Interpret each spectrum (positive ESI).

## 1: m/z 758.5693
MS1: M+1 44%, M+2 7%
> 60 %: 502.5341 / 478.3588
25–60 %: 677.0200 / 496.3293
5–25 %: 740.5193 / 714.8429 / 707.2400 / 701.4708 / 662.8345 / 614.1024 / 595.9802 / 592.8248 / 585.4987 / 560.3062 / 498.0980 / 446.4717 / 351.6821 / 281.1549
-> Tentatively the lipid PC 34:2 (C42H80NO8P, [M+H]+). Elutes at 33.4 min. Energy setting: 35.
Fragment ions: 585.4987 C35H70O4P+; 502.5341 C35H68N+; 446.4717 C31H60N+; 281.1549 C19H21O2+

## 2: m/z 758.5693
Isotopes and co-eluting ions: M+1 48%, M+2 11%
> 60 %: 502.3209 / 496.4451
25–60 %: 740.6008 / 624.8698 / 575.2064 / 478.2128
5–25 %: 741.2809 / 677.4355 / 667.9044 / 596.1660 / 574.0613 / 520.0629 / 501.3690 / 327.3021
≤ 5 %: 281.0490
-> Tentative composition C42H81NO8P+. This scan alone may not settle the call. Much of the strong signal is not assigned to this ion. Elutes at 33.2 min. Energy setting: 35.

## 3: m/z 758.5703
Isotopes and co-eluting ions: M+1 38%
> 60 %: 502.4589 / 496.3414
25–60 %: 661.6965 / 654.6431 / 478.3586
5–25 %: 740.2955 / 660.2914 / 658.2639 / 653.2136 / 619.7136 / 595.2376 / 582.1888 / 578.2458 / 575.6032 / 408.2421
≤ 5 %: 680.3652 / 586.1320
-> Tentatively the lipid PC 34:2 (C42H80NO8P, [M+H]+). Elutes at 33.2 min. Energy setting: 35.
Fragment ions: 496.3414 C24H51NO7P+

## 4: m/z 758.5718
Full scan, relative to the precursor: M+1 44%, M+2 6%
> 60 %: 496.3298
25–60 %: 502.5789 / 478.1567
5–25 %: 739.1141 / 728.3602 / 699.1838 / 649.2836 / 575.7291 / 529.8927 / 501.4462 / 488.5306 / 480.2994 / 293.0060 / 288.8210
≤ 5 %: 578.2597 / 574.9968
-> Tentative composition C42H81NO8P+. This scan alone may not settle the call. Elutes at 33.3 min. Energy setting: 35.

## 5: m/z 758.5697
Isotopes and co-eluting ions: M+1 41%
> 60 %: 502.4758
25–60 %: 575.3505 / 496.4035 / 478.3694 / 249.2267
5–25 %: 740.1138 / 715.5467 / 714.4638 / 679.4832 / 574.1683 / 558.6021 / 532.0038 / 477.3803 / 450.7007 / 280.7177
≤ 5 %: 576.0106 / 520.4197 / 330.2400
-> Tentative composition C42H81NO8P+. Elutes at 33.1 min. Energy setting: 35.
Fragment ions: 558.6021 C39H76N+

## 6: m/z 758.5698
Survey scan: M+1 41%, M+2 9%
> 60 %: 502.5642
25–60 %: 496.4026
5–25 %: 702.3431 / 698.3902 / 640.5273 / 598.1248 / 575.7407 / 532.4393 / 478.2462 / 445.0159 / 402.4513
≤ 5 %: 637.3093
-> Tentative composition C42H81NO8P+. Elutes at 33.7 min. Energy setting: 35.

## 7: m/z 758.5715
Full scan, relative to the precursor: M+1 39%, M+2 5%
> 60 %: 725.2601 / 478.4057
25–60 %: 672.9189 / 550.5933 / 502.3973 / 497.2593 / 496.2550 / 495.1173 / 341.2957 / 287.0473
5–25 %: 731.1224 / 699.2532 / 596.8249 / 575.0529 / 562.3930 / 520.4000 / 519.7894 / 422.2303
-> Tentative composition C42H81NO8P+. This scan alone may not settle the call. Much of the strong signal is not assigned to this ion. Elutes at 33.6 min. Energy setting: 35.

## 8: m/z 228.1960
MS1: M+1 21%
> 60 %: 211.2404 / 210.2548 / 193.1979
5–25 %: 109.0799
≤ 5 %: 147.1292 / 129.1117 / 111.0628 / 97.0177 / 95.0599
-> Tentative composition C13H26NO2+. This scan alone may not settle the call. Much of the strong signal is not assigned to this ion. Elutes at 33.2 min. Energy setting: 35.

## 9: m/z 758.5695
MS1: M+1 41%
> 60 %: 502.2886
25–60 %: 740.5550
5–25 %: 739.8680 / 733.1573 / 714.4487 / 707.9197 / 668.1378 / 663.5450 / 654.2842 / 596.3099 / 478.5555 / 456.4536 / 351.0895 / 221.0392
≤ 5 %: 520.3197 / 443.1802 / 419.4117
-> Tentative composition C42H81NO8P+. Elutes at 33.3 min. Energy setting: 35.
Fragment ions: 740.5550 C42H79NO7P+; 663.5450 C41H76O4P+; 502.2886 C25H45NO7P+

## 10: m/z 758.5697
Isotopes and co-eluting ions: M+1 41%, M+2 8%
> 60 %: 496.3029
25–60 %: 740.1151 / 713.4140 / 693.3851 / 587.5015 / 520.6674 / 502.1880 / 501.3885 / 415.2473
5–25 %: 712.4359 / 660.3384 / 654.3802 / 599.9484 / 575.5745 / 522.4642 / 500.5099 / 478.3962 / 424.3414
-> Tentative composition C42H81NO8P+. This scan alone may not settle the call. Elutes at 33.2 min. Energy setting: 35.

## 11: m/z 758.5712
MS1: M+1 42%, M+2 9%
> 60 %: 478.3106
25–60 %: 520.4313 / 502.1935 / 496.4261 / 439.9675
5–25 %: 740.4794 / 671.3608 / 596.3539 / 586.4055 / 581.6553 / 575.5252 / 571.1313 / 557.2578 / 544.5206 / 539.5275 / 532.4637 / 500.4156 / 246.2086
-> Tentative composition C42H81NO8P+. This scan alone may not settle the call. Much of the strong signal is not assigned to this ion. Elutes at 33.4 min. Energy setting: 35.

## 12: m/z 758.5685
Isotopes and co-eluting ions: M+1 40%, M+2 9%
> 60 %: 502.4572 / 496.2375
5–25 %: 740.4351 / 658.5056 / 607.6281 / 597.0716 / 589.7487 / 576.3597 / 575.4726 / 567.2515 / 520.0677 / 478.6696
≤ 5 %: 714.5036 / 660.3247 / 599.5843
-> Tentative composition C42H81NO8P+. This scan alone may not settle the call. Much of the strong signal is not assigned to this ion. Elutes at 33.4 min. Energy setting: 35.

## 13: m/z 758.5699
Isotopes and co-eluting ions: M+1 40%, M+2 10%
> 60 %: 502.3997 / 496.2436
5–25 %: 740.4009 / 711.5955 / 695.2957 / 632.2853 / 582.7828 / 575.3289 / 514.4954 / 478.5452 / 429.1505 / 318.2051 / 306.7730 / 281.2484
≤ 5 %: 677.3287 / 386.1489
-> Tentative composition C42H81NO8P+. This scan alone may not settle the call. Much of the strong signal is not assigned to this ion. Elutes at 33.5 min. Energy setting: 35.

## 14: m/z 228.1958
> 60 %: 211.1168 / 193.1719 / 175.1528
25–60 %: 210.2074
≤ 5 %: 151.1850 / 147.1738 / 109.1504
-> Tentative composition C13H26NO2+. This scan alone may not settle the call. Much of the strong signal is not assigned to this ion. Elutes at 33.2 min. Energy setting: 35.

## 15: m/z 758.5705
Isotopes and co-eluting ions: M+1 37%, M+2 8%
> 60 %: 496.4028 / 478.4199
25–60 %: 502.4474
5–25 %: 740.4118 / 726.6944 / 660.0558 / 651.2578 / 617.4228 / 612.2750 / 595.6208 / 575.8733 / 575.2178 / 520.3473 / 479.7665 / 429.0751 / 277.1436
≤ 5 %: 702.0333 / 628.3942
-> Tentative composition C42H81NO8P+. This scan alone may not settle the call. Elutes at 33.7 min. Energy setting: 35.
Fragment ions: 617.4228 C33H62O8P+; 502.4474 C29H60NO5+; 496.4028 C29H54NO5+; 277.1436 C16H21O4+

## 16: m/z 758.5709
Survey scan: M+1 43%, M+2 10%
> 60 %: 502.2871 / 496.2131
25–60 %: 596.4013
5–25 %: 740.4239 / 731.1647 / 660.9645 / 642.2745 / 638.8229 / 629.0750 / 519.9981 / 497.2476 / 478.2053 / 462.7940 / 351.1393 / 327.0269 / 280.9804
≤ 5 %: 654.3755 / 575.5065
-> Tentative composition C42H81NO8P+. This scan alone may not settle the call. Much of the strong signal is not assigned to this ion. Elutes at 33.3 min. Energy setting: 35.

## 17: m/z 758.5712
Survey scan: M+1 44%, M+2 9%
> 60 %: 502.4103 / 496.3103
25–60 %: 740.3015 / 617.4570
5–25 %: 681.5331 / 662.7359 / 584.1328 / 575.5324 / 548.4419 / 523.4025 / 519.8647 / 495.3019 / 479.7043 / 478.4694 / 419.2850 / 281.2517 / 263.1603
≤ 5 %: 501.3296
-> Tentative composition C42H81NO8P+. This scan alone may not settle the call. Much of the strong signal is not assigned to this ion. Elutes at 33.6 min. Energy setting: 35.

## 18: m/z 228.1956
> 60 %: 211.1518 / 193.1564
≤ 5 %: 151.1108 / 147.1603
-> The ion is C13H26NO2+. This scan alone may not settle the call. Elutes at 33.1 min. Energy setting: 35.

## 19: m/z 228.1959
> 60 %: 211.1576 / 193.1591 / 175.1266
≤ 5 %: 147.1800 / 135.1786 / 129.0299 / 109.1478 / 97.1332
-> The ion is C13H26NO2+. This scan alone may not settle the call. Elutes at 33.1 min. Energy setting: 35.

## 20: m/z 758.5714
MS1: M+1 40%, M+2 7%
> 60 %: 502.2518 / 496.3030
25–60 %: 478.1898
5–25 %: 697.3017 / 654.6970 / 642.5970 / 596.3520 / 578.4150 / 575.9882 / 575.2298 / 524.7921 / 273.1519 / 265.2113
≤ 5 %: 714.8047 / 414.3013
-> Tentative composition C42H81NO8P+. Much of the strong signal is not assigned to this ion. Elutes at 33.1 min. Energy setting: 35.

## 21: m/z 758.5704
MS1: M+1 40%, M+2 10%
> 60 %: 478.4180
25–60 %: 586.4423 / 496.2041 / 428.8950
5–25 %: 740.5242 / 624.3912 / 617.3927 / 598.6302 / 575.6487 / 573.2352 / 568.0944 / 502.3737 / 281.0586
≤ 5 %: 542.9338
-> Tentative composition C42H81NO8P+. This scan alone may not settle the call. Elutes at 33.5 min. Energy setting: 35.

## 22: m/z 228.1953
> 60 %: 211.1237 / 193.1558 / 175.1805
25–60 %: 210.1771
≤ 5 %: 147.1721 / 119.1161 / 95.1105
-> The ion is C13H26NO2+. This scan alone may not settle the call. Much of the strong signal is not assigned to this ion. Elutes at 33.3 min. Energy setting: 35.

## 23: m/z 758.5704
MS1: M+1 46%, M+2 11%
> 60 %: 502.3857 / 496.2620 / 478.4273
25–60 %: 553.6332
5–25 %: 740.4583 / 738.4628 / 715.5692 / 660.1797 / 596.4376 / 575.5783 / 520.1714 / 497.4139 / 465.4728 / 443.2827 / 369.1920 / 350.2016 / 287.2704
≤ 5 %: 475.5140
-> Tentative composition C42H81NO8P+. This scan alone may not settle the call. Elutes at 33.1 min. Energy setting: 35.

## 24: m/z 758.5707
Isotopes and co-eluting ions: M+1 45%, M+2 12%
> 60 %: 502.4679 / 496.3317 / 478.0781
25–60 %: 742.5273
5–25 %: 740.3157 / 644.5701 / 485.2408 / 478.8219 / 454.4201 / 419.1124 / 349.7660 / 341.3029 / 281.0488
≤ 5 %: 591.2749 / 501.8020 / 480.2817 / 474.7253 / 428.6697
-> Tentatively the lipid PA 39:3 (C42H77O8P, [M+NH4]+). Elutes at 33.5 min. Energy setting: 35.
Fragment ions: 644.5701 C38H79NO4P+; 341.3029 C21H41O3+

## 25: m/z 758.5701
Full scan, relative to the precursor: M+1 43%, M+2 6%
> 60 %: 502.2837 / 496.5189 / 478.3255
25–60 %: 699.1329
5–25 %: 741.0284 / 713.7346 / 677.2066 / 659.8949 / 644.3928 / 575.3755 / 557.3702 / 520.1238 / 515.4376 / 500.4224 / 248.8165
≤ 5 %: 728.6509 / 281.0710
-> Tentative composition C42H81NO8P+. This scan alone may not settle the call. Much of the strong signal is not assigned to this ion. Elutes at 33.6 min. Energy setting: 35.

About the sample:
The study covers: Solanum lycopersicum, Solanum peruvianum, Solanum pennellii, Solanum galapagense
Instrument: LTQ-FT (Thermo Fisher Scientific)
This injection: cultivar: LA1589; tissue: fruit; organism: Solanum pimpinellifolium
Study: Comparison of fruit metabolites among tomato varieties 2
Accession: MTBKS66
